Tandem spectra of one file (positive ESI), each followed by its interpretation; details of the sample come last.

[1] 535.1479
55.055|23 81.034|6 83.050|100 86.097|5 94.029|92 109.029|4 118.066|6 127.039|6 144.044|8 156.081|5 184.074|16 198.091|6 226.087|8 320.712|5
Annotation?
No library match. No formula scored well. Fragments with one fitting formula: 127.039 C6H7O3+, 118.066 C8H8N+, 94.029 C5H4NO+, 86.097 C5H12N+, 83.050 C5H7O+, 81.034 C5H5O+. Elutes at 711 s.

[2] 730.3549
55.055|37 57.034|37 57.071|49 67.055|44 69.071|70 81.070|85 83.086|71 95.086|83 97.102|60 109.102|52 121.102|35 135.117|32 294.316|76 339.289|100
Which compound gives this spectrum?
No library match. Formula candidates: C37H52N3O12+ (score 0.08, explains 90%). Fragments with one fitting formula: 135.117 C10H15+, 121.102 C9H13+, 109.102 C8H13+, 97.102 C7H13+, 95.086 C7H11+, 83.086 C6H11+, 81.070 C6H9+, 69.071 C5H9+, 67.055 C5H7+, 55.055 C4H7+. Elutes at 713 s.

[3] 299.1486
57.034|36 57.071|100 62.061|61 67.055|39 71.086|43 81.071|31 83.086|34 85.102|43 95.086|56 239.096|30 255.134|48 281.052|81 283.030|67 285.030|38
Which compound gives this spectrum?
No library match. No formula scored well. Fragments with one fitting formula: 95.086 C7H11+, 85.102 C6H13+, 83.086 C6H11+, 81.071 C6H9+, 71.086 C5H11+, 67.055 C5H7+, 62.061 C2H8NO+, 57.071 C4H9+. Elutes at 719 s.

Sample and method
Source: Caenorhabditis elegans
Instrument: Q Exactive HF
Preparation in this study: Methanol extraction of lyophilized worm pellets or spent medium; Vanquish UHPLC, Hypersil GOLD C18, water-acetonitrile with 0.1% formic acid; Q Exactive HF, positive mode, MS2 acquisition.
Material: worm body (endo-metabolome)
Genotype: wild type (N2)
Method: MS2 acquisition: prm
Data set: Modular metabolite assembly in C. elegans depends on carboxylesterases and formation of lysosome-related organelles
